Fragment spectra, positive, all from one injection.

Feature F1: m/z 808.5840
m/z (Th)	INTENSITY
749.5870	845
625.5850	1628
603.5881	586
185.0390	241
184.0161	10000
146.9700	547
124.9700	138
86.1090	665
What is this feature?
A weak lead: PC 38:5, C46H82NO8P, [M+H]+. It comes off at 34.2 min.
Peak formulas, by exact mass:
184.0161 C7H7NO3P+

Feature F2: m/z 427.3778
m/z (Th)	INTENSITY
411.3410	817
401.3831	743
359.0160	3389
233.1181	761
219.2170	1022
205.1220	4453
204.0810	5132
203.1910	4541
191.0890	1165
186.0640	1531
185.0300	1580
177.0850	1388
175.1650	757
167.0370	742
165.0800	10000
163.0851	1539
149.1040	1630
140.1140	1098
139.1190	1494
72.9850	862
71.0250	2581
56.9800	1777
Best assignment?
Ion formula C26H51O4+; adduct and structure open. This scan alone may not settle the call. Much of the strong signal is not assigned to this ion. It comes off at 34.2 min.

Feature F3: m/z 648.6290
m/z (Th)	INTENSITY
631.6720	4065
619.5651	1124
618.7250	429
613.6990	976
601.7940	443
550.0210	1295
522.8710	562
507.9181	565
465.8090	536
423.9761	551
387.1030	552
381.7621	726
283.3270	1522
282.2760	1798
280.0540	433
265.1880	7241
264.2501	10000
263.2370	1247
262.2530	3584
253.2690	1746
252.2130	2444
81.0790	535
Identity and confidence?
Best ion formula, uncertain: C42H82NO3+. Much of the strong signal is not assigned to this ion. It comes off at 34.2 min.

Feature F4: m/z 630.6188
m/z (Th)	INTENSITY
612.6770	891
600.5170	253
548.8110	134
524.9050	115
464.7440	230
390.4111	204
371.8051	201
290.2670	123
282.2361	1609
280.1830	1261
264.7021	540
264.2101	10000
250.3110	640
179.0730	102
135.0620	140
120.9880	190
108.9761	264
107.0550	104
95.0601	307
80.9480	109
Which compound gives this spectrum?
Best ion formula, uncertain: C42H80NO2+. This scan alone may not settle the call. It comes off at 34.2 min.

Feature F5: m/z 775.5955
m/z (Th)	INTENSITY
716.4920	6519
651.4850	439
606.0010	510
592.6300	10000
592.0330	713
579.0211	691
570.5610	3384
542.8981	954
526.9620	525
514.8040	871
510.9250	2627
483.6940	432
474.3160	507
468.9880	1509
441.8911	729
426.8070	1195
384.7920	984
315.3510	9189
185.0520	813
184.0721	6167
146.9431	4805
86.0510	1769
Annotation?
Best ion formula, uncertain: C42H84N2O8P+. Much of the strong signal is not assigned to this ion. It comes off at 34.2 min.

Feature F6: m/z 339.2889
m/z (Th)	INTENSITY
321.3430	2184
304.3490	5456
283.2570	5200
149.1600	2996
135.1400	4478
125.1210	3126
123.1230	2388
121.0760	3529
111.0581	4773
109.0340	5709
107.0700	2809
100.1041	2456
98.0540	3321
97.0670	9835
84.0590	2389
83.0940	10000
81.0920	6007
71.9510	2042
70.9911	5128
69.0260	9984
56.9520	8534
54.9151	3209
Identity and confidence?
Best ion formula, uncertain: C21H39O3+. Possibly formed in the source. Much of the strong signal is not assigned to this ion. It comes off at 34.2 min.

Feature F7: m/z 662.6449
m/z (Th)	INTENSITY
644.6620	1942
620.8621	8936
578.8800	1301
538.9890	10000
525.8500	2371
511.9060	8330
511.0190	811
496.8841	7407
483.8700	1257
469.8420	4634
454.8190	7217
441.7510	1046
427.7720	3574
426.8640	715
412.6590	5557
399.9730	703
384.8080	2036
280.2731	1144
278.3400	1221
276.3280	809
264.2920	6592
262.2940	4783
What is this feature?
Likely inorganic or metal-containing ion. It comes off at 34.2 min.

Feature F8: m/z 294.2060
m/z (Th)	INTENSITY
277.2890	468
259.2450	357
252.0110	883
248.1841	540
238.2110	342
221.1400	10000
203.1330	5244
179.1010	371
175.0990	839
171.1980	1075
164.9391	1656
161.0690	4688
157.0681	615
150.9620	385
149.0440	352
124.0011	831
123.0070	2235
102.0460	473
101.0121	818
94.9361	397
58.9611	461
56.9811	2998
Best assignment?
Best ion formula, uncertain: C17H28NO3+. It comes off at 34.2 min.

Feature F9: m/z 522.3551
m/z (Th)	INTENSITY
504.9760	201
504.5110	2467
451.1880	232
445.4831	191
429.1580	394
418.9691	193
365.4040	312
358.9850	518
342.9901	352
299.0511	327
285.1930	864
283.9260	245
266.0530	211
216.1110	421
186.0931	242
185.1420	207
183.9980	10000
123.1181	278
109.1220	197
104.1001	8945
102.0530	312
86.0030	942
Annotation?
Best ion formula, uncertain: C26H53NO7P+. This scan alone may not settle the call. Much of the strong signal is not assigned to this ion. It comes off at 34.2 min.

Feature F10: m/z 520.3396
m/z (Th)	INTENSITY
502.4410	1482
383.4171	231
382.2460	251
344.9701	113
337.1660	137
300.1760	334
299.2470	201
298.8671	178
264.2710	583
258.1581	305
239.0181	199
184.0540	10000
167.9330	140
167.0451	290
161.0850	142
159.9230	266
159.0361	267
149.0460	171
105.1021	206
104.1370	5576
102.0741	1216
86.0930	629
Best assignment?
Ion formula C26H51NO7P+; adduct and structure open. This scan alone may not settle the call. Much of the strong signal is not assigned to this ion. It comes off at 34.2 min.

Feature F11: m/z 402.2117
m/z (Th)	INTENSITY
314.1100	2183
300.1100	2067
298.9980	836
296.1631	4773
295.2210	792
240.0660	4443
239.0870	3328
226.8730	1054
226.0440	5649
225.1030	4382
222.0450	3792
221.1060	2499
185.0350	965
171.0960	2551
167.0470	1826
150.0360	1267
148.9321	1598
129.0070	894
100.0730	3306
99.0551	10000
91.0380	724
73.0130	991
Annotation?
Likely siloxane background ion. This scan alone may not settle the call. It comes off at 34.1 min.

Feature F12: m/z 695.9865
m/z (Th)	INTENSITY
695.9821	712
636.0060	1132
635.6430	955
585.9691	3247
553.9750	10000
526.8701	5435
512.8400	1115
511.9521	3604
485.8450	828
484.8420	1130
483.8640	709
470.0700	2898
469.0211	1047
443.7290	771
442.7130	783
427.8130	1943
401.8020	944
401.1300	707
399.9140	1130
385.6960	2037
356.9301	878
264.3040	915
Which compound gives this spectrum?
Likely inorganic or metal-containing ion. It comes off at 34.2 min.

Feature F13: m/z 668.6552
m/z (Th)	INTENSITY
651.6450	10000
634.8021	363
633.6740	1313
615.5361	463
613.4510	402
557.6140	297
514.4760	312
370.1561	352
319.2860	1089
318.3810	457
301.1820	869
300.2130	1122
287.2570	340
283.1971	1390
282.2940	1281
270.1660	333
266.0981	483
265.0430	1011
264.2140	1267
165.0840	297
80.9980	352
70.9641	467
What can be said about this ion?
Best ion formula, uncertain: C42H86NO4+. Much of the strong signal is not assigned to this ion. It comes off at 34.2 min.

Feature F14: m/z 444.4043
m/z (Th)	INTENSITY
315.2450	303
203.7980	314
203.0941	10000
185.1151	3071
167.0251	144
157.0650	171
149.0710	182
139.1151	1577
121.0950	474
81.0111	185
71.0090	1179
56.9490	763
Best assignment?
Best ion formula, uncertain: C26H54NO4+. It comes off at 34.2 min.

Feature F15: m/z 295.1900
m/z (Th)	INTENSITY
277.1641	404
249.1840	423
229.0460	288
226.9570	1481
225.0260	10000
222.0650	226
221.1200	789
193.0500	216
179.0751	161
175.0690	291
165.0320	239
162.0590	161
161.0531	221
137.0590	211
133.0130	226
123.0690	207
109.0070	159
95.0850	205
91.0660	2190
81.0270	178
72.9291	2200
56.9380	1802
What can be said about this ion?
Best ion formula, uncertain: C17H27O4+. Another ion of the same compound would help confirm this. Much of the strong signal is not assigned to this ion. It comes off at 34.2 min.

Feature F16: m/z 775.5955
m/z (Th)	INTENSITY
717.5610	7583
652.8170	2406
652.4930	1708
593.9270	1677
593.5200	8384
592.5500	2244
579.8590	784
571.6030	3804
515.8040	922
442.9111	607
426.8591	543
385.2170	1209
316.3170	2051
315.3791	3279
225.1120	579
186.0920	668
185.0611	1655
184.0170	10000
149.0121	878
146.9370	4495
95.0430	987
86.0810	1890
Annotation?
A weak lead: PC 34:2, C42H80NO8P, [M+NH4]+. It comes off at 34.2 min.

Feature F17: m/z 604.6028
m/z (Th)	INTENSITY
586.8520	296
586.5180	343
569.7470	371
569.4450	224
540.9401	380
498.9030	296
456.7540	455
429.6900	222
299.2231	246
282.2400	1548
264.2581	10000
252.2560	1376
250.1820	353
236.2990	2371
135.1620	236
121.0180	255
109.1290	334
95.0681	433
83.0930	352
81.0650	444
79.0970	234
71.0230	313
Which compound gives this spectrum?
Best ion formula, uncertain: C40H78NO2+. This scan alone may not settle the call. Much of the strong signal is not assigned to this ion. It comes off at 34.2 min.

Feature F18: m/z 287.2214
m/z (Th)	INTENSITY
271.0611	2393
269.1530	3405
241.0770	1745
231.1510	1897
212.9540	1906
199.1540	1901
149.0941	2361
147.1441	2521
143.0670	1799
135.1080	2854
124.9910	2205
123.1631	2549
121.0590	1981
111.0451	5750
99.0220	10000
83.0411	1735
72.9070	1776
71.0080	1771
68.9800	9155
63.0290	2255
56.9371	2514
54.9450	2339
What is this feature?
Best ion formula, uncertain: C16H31O4+. Much of the strong signal is not assigned to this ion. It comes off at 34.2 min.

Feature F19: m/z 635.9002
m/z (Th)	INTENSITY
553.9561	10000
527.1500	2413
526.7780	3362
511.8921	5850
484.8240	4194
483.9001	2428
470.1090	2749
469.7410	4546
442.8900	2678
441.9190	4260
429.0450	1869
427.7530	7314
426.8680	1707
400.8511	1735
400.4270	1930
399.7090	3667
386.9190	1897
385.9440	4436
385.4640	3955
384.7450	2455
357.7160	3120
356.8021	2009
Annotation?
Likely inorganic or metal-containing ion. It comes off at 34.2 min.

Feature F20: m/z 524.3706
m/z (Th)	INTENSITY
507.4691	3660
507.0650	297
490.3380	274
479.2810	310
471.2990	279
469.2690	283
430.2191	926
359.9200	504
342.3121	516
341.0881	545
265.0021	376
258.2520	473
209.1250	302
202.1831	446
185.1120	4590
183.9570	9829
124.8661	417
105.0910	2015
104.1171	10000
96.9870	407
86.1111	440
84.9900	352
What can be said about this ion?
Ion formula C26H55NO7P+; adduct and structure open. This scan alone may not settle the call. Much of the strong signal is not assigned to this ion. It comes off at 34.1 min.

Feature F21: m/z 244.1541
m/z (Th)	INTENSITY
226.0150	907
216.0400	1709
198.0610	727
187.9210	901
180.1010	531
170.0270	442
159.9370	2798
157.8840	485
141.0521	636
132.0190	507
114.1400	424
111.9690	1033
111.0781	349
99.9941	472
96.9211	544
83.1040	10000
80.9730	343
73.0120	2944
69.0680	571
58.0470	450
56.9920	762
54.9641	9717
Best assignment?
Best ion formula, uncertain: C12H22NO4+. This scan alone may not settle the call. Much of the strong signal is not assigned to this ion. It comes off at 34.2 min.

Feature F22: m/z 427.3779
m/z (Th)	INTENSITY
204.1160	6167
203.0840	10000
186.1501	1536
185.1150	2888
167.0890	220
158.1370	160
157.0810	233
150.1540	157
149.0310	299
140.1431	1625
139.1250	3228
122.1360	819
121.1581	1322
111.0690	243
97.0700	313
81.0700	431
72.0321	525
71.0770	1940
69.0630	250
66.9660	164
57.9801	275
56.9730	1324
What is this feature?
Best ion formula, uncertain: C26H51O4+. It comes off at 34.2 min.

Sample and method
Source: Homo sapiens
MS platform: Orbitrap Eclipse
Material: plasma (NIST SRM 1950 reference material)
Method: MS/MS in quadrupole linear ion trap
Study: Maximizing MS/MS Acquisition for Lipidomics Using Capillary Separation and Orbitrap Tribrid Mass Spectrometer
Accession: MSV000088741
